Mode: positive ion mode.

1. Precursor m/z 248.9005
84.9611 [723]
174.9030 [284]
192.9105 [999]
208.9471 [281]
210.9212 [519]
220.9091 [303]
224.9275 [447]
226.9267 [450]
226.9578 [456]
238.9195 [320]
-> Reads as inorganic or metal-containing ion. RT = 35 s

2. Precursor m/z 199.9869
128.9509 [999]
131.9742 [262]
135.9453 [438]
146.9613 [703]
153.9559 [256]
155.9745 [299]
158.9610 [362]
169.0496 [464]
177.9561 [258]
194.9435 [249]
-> Reads as inorganic or metal-containing ion. RT = 47 s

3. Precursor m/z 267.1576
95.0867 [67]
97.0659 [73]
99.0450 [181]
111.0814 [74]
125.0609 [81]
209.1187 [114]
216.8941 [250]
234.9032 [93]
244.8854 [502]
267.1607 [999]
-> Ion formula probably C15H23O4+. The call may need more than this one scan. RT = 64 s

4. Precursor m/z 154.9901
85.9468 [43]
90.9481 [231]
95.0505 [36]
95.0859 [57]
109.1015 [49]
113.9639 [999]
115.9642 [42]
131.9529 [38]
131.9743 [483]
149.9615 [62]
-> Reads as inorganic or metal-containing ion. RT = 91 s

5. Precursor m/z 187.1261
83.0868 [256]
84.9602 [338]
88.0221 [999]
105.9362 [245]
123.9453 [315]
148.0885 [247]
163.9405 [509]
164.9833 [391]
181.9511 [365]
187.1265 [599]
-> Ion formula probably C9H19N2S+. The call may need more than this one scan. Much of the strong signal is not assigned to this ion. RT = 176 s

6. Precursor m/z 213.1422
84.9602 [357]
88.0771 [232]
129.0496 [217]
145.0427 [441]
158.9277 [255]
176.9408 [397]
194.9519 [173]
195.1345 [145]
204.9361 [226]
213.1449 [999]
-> Not annotated. RT = 185 s

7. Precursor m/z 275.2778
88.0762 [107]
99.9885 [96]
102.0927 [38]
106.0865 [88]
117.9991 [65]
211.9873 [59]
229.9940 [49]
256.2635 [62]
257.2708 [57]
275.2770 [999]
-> Not annotated. RT = 267 s

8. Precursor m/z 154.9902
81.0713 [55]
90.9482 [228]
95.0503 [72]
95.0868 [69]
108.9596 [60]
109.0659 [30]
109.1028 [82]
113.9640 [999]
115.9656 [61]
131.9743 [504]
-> Likely iron adduct ion: FeC4H7N2O+. RT = 283 s

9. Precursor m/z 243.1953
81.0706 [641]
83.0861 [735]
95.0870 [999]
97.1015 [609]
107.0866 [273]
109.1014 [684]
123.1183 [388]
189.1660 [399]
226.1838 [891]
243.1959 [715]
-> C14H27O3+; most likely C14H26O3 as [M+H]+. No structure assigned. RT = 292 s

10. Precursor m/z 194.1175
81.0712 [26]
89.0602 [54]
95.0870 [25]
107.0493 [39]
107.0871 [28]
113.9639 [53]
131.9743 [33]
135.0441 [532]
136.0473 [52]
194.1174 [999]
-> Composition C11H16NO2+; not identified further. This scan alone may not settle the call. RT = 313 s.
Peaks: 194.1174 = C11H16NO2+ (precursor) | 135.0441 = C8H7O2+ (loss of C3H9N) | 107.0493 = C7H7O+ (loss of C4H9NO) | 81.0712 = C6H9+ (loss of C5H7NO2)

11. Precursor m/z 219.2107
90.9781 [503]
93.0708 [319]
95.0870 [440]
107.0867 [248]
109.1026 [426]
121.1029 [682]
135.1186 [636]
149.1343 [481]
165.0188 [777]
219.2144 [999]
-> Ion formula probably C16H27+. The call may need more than this one scan. RT = 315 s

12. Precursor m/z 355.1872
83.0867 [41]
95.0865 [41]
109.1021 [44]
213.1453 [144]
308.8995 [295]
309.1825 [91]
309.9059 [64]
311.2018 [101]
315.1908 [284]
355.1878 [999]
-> Ion formula probably C20H28NaO4+. Another ion of the same compound would help confirm this. RT = 315 s

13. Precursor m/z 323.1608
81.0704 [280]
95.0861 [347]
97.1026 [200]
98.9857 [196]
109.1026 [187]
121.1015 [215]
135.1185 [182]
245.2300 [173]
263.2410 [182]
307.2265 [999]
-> Low-mass fragments fit 121.1015 C9H13+, 95.0861 C7H11+, 81.0704 C6H9+. RT = 321 s

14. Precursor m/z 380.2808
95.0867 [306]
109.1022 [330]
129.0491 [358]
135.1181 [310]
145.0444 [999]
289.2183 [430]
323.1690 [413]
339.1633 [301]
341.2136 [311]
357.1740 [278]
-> Composition C22H38NO4+; not identified further. This scan alone may not settle the call. Much of the strong signal is not assigned to this ion. RT = 322 s

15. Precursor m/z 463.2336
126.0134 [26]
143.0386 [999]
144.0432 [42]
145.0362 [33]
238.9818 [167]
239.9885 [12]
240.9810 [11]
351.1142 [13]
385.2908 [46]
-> No confident match or formula. RT = 325 s

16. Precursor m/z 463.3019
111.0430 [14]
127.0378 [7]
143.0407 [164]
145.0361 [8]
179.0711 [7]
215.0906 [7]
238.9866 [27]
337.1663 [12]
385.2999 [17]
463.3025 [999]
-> Composition C25H44NaO6+; not identified further. Another ion of the same compound would help confirm this. RT = 328 s

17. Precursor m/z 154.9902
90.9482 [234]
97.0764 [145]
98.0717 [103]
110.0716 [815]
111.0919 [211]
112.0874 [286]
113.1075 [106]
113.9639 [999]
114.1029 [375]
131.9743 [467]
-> Likely iron adduct ion: FeC4H7N2O+. RT = 339 s

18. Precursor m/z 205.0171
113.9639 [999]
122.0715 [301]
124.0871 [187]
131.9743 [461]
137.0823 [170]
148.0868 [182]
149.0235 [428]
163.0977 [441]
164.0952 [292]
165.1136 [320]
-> No confident match or formula. RT = 360 s

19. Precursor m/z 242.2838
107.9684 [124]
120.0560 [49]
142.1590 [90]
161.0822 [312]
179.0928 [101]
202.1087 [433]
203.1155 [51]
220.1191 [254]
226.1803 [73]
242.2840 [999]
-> Ion formula probably C16H36N+. Much of the strong signal is not assigned to this ion. RT = 428 s

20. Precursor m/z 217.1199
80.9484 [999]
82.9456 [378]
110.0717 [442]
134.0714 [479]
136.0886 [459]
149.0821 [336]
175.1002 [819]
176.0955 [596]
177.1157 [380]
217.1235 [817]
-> Low-mass fragments fit 134.0714 C7H8N3+, 110.0717 C5H8N3+. Commonly read as 110.0717 (histidine immonium), though other structures fit. RT = 452 s

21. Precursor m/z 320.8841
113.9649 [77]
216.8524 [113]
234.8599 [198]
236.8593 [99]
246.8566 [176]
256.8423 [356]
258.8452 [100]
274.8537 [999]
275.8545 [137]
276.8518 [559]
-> Reads as inorganic or metal-containing ion. RT = 471 s

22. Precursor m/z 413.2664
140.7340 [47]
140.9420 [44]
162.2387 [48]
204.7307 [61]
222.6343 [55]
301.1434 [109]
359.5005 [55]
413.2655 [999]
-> Composition C24H38NaO4+; not identified further. This scan alone may not settle the call. RT = 495 s

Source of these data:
Source given for the study: environmental samples
MS platform: Q-Exactive
Preparation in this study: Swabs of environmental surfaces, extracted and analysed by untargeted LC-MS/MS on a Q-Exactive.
Setting: human habitat
Material: environmental swab
Title: MS Human Habitat Group 2
Keywords: Human habitat, metabolomics, meta-metabolomics
MassIVE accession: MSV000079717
